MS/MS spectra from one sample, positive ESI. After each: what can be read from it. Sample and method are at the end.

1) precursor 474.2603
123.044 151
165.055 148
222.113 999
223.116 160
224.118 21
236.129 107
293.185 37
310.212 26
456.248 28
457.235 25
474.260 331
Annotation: [M+H]+ of C25H35N3O6, probably Di-dihydrocaffeoyl spermidine, O=C(CCc1ccc(O)c(O)c1)NCCCCNCCCNC(=O)CCc1ccc(O)c(O)c1. (p = 0.81). RT = 4.4 min.
Candidates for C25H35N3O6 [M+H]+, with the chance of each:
- 81% Di-dihydrocaffeoyl spermidine, O=C(CCc1ccc(O)c(O)c1)NCCCCNCCCNC(=O)CCc1ccc(O)c(O)c1
- 6% NCCCCN(CCCNC(=O)CCc1ccc(O)c(O)c1)C(=O)CCc1ccc(O)c(O)c1
- 3% NCCCNCCCCN(C(=O)CCc1ccc(O)c(O)c1)C(=O)CCc1ccc(O)c(O)c1
- 3% NCCCN(CCCCNC(=O)CCc1ccc(O)c(O)c1)C(=O)CCc1ccc(O)c(O)c1
- 7% none of these
Assigned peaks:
- m/z 123.044 C7H7O2+ (piece *Cc1ccc(O)c(O)c1)
- m/z 165.055 C9H9O3+ (piece *C(=O)CCc1ccc(O)c(O)c1)
- m/z 222.113 C12H16NO3+ (piece *CCCNC(=O)CCc1ccc(O)c(O)c1)
- m/z 236.129 C13H18NO3+ (piece *CCCCNC(=O)CCc1ccc(O)c(O)c1)
- m/z 474.260 precursor

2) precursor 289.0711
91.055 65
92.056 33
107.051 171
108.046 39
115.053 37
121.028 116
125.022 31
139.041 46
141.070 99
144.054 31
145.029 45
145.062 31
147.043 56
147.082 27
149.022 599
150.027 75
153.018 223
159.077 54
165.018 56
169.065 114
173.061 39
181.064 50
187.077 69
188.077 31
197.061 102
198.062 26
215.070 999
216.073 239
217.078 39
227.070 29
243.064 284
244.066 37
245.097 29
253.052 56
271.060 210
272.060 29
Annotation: Tentatively Dihydrokaempferol, O=C1c2c(O)cc(O)cc2OC(c2ccc(O)cc2)C1O or a related isomer (C15H12O6, [M+H]+). (p = 0.69). RT = 4.5 min.
Assigned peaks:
- m/z 121.028 C7H5O2+
- m/z 141.070 C11H9+
- m/z 145.029 C9H5O2+
- m/z 147.043 C9H7O2+
- m/z 153.018 C7H5O4+
- m/z 165.018 C8H5O4+
- m/z 169.065 C12H9O+
- m/z 181.064 C13H9O+
- m/z 215.070 C13H11O3+
- m/z 243.064 C14H11O4+
- m/z 271.060 C15H11O5+

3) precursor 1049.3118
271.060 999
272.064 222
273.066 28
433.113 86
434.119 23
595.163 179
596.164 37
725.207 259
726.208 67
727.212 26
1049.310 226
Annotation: C48H57O26+; most likely C48H57O26 as [M]+. No structure assigned. (p = 0.89). RT = 4.8 min.
Assigned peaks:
- m/z 271.060 C15H11O5+
- m/z 433.113 C21H21O10+
- m/z 725.207 C36H37O16+
- m/z 1049.310 precursor

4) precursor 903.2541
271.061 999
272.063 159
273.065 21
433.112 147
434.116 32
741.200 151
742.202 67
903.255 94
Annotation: C42H47O22+; most likely C42H47O22 as [M]+. No structure assigned. (p = 0.92). RT = 4.8 min.
Candidates, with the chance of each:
- 5% O=C(C=Cc1ccc(O)cc1)OCC1OC(Oc2cc3c(OC4OC(CO)C(O)C(O)C4O)cc(=O)cc-3oc2-c2ccc(O)cc2)C(OC2OC(CO)C(O)C(O)C2O)C(O)C1O as [M+H]+
- 5% O=C(C=Cc1ccc(O)cc1)OCC1OC(OC2C(Oc3cc4c(OC5OC(CO)C(O)C(O)C5O)cc(O)cc4[o+]c3-c3ccc(O)cc3)OC(CO)C(O)C2O)C(O)C(O)C1O as [M]+
- 90% none of these
Assigned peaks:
- m/z 271.061 C15H11O5+
- m/z 433.112 C21H21O10+
- m/z 741.200 C36H37O17+
- m/z 903.255 precursor

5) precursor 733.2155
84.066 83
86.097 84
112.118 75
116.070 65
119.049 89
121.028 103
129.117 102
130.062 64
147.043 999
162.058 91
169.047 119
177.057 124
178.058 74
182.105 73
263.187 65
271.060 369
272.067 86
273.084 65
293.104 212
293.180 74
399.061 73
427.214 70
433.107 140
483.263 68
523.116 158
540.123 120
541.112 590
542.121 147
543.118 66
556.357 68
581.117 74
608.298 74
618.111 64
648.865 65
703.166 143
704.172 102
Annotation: Low-mass fragments fit 116.070 C5H10NO2+, 86.097 C5H12N+. Formula: undetermined. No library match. RT = 4.8 min

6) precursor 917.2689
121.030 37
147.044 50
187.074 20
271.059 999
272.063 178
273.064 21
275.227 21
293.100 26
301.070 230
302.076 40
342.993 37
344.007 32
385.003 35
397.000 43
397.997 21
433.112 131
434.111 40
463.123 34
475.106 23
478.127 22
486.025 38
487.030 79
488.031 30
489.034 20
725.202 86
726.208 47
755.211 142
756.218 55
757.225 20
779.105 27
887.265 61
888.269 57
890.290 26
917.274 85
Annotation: C43H49O22+; most likely C43H49O22 as [M]+. No structure assigned. (p = 0.82). RT = 5.0 min.
Candidates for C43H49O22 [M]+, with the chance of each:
- 27% Pelargonidin 3-(4'''-feruloylrutinoside)-5-glucoside, COc1cc(C=CC(=O)OC2C(C)OC(OCC3OC(Oc4cc5c(OC6OC(CO)C(O)C(O)C6O)cc(O)cc5[o+]c4-c4ccc(O)cc4)C(O)C(O)C3O)C(O)C2O)ccc1O
- 73% none of these
Assigned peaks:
- m/z 147.044 C9H7O2+
- m/z 271.059 C15H11O5+
- m/z 301.070 C16H13O6+
- m/z 433.112 C21H21O10+
- m/z 887.265 C42H47O21+
- m/z 917.274 precursor

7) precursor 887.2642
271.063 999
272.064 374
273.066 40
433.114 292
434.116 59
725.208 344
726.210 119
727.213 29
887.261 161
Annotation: The ion is C42H47O21+. This scan alone may not settle the call. RT = 5.0 min

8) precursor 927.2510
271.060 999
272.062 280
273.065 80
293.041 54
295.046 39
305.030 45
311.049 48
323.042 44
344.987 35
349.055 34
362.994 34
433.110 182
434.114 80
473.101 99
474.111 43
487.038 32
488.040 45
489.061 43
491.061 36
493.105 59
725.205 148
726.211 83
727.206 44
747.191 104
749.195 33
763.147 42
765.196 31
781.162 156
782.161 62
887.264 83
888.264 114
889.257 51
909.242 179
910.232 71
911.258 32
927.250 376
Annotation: Ion formula probably C42H48NaO22+. Another ion of the same compound would help confirm this. (p = 0.78). RT = 5.0 min.
Assigned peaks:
- m/z 271.060 C15H11O5+
- m/z 293.041 C15H10NaO5+
- m/z 305.030 C14H9O8+
- m/z 747.191 C36H36NaO16+
- m/z 763.147 C35H32NaO18+
- m/z 781.162 C35H34NaO19+
- m/z 887.264 C42H47O21+
- m/z 909.242 C42H46NaO21+
- m/z 927.250 precursor

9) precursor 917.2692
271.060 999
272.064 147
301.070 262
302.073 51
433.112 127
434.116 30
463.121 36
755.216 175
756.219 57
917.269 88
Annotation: C43H49O22+; most likely C43H49O22 as [M]+. No structure assigned. (p = 0.86). RT = 5.0 min.
Candidates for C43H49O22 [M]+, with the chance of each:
- 27% Pelargonidin 3-(4'''-feruloylrutinoside)-5-glucoside, COc1cc(C=CC(=O)OC2C(C)OC(OCC3OC(Oc4cc5c(OC6OC(CO)C(O)C(O)C6O)cc(O)cc5[o+]c4-c4ccc(O)cc4)C(O)C(O)C3O)C(O)C2O)ccc1O
- 73% none of these
Assigned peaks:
- m/z 271.060 C15H11O5+
- m/z 301.070 C16H13O6+
- m/z 433.112 C21H21O10+
- m/z 755.216 C37H39O17+
- m/z 917.269 precursor

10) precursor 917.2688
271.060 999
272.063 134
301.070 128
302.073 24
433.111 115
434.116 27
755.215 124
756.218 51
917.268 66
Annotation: C43H49O22+; most likely C43H49O22 as [M]+. No structure assigned. Class: Flavonoids. (p = 0.86). RT = 5.1 min.
Candidates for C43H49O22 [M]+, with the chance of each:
- 27% Pelargonidin 3-(4'''-feruloylrutinoside)-5-glucoside, COc1cc(C=CC(=O)OC2C(C)OC(OCC3OC(Oc4cc5c(OC6OC(CO)C(O)C(O)C6O)cc(O)cc5[o+]c4-c4ccc(O)cc4)C(O)C(O)C3O)C(O)C2O)ccc1O
- 73% none of these
Assigned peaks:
- m/z 271.060 C15H11O5+
- m/z 301.070 C16H13O6+
- m/z 433.111 C21H21O10+
- m/z 755.215 C37H39O17+
- m/z 917.268 precursor

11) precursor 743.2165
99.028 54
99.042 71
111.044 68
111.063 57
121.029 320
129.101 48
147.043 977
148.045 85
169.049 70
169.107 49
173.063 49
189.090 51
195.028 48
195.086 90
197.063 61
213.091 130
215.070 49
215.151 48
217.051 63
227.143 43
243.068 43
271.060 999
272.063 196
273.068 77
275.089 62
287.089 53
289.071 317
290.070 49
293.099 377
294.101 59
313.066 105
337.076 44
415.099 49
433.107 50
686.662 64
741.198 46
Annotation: C36H39O17+; most likely C36H38O17 as [M+H]+. No structure assigned. (p = 0.83). RT = 5.1 min.
Assigned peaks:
- m/z 111.044 C6H7O2+
- m/z 121.029 C7H5O2+
- m/z 147.043 C9H7O2+
- m/z 169.049 C8H9O4+
- m/z 195.028 C9H7O5+
- m/z 195.086 C7H15O6+
- m/z 213.091 C14H13O2+
- m/z 215.070 C13H11O3+
- m/z 227.143 C16H19O+
- m/z 271.060 C15H11O5+
- m/z 289.071 C15H13O6+
- m/z 337.076 C12H17O11+

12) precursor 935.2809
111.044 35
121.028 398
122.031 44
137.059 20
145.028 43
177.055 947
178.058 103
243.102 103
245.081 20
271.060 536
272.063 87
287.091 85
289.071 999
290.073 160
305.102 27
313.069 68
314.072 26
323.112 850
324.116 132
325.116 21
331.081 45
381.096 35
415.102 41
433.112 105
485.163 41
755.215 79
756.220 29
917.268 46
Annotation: C43H51O23+; most likely C43H50O23 as [M+H]+. No structure assigned. (p = 0.90). RT = 5.2 min.
Candidates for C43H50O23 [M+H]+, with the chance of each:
- 16% COc1cc(C=CC(=O)OC2C(C)OC(OCC3OC(OC4=C(c5ccc(O)c(O)c5)OC5=CC(O)C=C(OC6OC(CO)C(O)C(O)C6O)C5=C4)C(O)C(O)C3O)C(O)C2O)ccc1O (in silico)
- 84% none of these
Assigned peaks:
- m/z 121.028 C7H5O2+
- m/z 145.028 C9H5O2+
- m/z 177.055 C10H9O3+
- m/z 243.102 C15H15O3+
- m/z 271.060 C15H11O5+
- m/z 287.091 C16H15O5+
- m/z 289.071 C15H13O6+
- m/z 313.069 C17H13O6+
- m/z 323.112 C16H19O7+
- m/z 331.081 C17H15O7+
- m/z 415.102 C21H19O9+
- m/z 433.112 C21H21O10+
- m/z 485.163 C22H29O12+
- m/z 755.215 C37H39O17+
- m/z 917.268 C43H49O22+

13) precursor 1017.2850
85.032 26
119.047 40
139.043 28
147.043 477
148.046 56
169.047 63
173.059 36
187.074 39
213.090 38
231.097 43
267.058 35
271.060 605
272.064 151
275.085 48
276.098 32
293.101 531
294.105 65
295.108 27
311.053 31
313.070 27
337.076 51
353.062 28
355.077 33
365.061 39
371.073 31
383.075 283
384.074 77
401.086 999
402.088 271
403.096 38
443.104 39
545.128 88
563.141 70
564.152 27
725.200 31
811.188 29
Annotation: Ion formula probably C47H53O25+. (p = 0.66). RT = 5.2 min.
Assigned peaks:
- m/z 271.060 C15H11O5+
- m/z 293.101 C15H17O6+
- m/z 337.076 C12H17O11+
- m/z 383.075 C20H15O8+
- m/z 401.086 C20H17O9+
- m/z 563.141 C26H27O14+

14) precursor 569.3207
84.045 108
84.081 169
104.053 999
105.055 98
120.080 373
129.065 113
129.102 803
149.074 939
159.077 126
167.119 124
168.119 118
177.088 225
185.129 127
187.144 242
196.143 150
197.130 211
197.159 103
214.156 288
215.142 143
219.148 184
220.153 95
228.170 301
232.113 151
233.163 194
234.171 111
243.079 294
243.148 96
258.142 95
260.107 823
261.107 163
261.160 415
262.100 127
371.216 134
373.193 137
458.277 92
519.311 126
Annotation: Low-mass fragments fit 129.065 C5H9N2O2+, 120.080 C8H10N+, 84.081 C5H10N+, 84.045 C4H6NO+. Commonly read as 120.080 (phenylalanine immonium), 84.081 (lysine or pipecolate immonium), though other structures fit. Formula: undetermined. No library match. RT = 5.3 min

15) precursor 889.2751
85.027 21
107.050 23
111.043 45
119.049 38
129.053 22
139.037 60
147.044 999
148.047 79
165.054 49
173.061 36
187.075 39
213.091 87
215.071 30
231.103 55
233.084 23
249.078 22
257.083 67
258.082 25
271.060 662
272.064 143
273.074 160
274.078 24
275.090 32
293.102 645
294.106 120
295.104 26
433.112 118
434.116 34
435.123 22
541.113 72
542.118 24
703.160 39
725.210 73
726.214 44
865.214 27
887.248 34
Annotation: Ion formula probably C42H49O21+. Another ion of the same compound would help confirm this. (p = 0.52). RT = 5.4 min.
Assigned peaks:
- m/z 111.043 C6H7O2+
- m/z 147.044 C9H7O2+
- m/z 165.054 C9H9O3+
- m/z 213.091 C14H13O2+
- m/z 271.060 C15H11O5+
- m/z 293.102 C15H17O6+
- m/z 433.112 C21H21O10+

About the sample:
Species: Solanum tuberosum
MS platform: maXis Impact
Run details: flesh color: Red; strain: Mountain Rose; material: potato tuber; method: C18 reversed-phase, positive polarity, maXis Impact; treatment: raw (unprocessed)
Data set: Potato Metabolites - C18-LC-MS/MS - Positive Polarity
Tags: Potato metabolites
